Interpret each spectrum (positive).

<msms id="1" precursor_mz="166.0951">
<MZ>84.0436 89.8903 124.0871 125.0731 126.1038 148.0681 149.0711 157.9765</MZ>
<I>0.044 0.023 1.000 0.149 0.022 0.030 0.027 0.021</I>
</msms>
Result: Ranked ion formulas (unconfirmed): C6H13N3NaO+ (44% of fragment height). tR 8.4 min.

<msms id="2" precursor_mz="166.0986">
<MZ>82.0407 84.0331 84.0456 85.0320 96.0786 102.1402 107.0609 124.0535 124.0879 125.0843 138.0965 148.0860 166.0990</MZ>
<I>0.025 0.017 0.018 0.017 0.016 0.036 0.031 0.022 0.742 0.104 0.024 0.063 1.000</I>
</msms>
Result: Precursor loses C2H2O to 124.0879. tR 8.3 min.

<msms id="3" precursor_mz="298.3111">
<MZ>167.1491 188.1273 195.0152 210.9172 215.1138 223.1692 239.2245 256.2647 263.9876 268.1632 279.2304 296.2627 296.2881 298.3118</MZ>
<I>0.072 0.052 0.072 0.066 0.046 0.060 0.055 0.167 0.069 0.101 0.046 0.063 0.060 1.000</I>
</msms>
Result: Ion formula C19H40NO+; adduct and structure open. A better scan would help confirm this. tR 7.8 min.

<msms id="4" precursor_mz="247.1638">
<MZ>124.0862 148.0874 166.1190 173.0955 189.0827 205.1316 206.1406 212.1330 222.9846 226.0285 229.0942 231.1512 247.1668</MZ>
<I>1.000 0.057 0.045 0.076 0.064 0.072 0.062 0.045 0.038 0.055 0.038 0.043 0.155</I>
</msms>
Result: Best ion formula, uncertain: C11H23N2O4+. A better scan would help confirm this. Much of the strong signal is not assigned to this ion. tR 7.8 min.

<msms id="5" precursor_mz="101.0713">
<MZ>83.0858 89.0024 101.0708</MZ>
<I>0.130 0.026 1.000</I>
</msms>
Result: Best ion formula, uncertain: C4H9N2O+. tR 8.3 min.

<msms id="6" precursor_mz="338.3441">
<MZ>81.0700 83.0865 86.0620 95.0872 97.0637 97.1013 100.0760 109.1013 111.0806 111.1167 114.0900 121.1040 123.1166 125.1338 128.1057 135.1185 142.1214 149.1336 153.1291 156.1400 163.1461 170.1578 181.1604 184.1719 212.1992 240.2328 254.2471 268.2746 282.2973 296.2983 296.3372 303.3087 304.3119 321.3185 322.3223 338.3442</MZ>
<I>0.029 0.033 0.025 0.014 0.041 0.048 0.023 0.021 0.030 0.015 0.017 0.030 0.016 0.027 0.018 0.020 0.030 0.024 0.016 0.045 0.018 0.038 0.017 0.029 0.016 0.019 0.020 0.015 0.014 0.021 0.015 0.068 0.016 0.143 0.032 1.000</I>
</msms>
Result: Precursor loses NH3 to 321.3185. Small ions: 123.1166 C9H15+, 111.1167 C8H15+, 111.0806 C7H11O+, 109.1013 C8H13+, 100.0760 C5H10NO+, 97.1013 C7H13+, 81.0700 C6H9+. tR 8.3 min.

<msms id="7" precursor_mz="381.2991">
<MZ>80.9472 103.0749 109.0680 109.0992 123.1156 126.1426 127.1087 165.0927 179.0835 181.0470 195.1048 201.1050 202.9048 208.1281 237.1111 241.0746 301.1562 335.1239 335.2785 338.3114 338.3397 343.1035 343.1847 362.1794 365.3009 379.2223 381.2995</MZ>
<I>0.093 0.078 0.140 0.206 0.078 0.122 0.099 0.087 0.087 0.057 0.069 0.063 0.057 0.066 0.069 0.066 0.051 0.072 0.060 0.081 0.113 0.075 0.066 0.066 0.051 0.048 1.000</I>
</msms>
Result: Best ion formula, uncertain: C23H41O4+. A better scan would help confirm this. tR 7.7 min.

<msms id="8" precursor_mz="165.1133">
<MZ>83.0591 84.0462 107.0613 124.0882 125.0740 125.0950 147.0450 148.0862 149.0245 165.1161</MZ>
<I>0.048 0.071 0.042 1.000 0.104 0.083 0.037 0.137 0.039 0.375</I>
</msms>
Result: Ion formula C8H13N4+; adduct and structure open. A better scan would help confirm this. tR 8.1 min.

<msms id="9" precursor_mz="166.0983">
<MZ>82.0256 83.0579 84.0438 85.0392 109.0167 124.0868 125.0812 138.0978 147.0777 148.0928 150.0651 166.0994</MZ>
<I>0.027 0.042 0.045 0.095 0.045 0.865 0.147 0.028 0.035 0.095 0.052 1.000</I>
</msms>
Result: Ranked ion formulas (unconfirmed): C8H12N3O+ (51% of fragment height). Precursor loses C2H2O to 124.0868. Small ions: 85.0392 C3H5N2O+, 84.0438 C4H6NO+. tR 7.9 min.

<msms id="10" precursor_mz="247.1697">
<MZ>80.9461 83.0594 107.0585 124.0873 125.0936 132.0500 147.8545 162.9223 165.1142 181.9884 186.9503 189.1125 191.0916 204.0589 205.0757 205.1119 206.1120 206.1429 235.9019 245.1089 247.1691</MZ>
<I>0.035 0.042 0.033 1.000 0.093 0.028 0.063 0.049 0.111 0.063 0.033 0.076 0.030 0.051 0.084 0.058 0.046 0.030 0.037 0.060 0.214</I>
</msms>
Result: Best ion formula, uncertain: C16H23O2+. A better scan would help confirm this. tR 8.4 min.

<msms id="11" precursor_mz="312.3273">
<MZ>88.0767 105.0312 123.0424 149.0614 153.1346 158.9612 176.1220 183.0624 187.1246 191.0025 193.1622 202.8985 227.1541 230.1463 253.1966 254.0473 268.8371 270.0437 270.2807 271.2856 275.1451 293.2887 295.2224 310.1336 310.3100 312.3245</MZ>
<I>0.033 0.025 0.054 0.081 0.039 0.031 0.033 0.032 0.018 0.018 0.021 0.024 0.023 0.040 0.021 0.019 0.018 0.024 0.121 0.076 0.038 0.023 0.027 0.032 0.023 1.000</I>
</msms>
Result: Best ion formula, uncertain: C20H42NO+. A better scan would help confirm this. tR 7.9 min.

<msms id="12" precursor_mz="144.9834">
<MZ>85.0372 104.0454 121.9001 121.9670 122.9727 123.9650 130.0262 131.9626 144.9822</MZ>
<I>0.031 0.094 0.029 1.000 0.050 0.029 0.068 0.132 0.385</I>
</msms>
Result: Best ion formula, uncertain: C5H2N2NaS+. A better scan would help confirm this. Much of the strong signal is not assigned to this ion. tR 8.4 min.

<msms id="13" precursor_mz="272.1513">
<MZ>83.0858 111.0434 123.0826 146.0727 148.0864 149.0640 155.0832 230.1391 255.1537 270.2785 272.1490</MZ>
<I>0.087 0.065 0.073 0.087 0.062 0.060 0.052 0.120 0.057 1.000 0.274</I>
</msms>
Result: Small ions: 148.0864 C8H10N3+, 83.0858 C6H11+. tR 7.9 min.

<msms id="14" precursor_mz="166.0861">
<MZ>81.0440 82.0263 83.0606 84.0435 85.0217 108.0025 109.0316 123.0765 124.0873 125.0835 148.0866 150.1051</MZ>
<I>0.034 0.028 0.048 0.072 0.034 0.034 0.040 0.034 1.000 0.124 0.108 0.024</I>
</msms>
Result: [M+H]+ of C9H11NO2, probably Phenylalanine, NC(Cc1ccccc1)C(=O)O. A better scan would help confirm this. tR 8.4 min.
Candidates for C9H11NO2 [M+H]+, with the chance of each: Phenylalanine, NC(Cc1ccccc1)C(=O)O (0.78); something else (0.22)
Assigned peaks: 84.0435 C4H6NO+ loss of C5H6O

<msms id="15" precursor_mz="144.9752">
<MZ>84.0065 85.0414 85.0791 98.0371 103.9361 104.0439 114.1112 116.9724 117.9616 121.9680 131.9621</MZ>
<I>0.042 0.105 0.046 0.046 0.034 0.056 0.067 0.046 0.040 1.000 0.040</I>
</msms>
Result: Likely inorganic or metal-containing ion. A better scan would help confirm this. tR 8.4 min.

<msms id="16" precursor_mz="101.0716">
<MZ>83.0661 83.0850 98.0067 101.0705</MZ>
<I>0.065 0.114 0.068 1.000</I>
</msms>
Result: Best ion formula, uncertain: C4H9N2O+. A better scan would help confirm this. tR 7.7 min.

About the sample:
Sample origin: Homo sapiens
Instrument: impact
Preparation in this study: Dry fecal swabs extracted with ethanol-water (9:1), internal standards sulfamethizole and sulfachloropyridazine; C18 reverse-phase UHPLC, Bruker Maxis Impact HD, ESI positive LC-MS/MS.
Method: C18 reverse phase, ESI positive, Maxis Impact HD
Time: day 12
Clinical group: healthy
Material: feces
Extract: ethanol-water (9:1)
Project: Malawi Legume Study
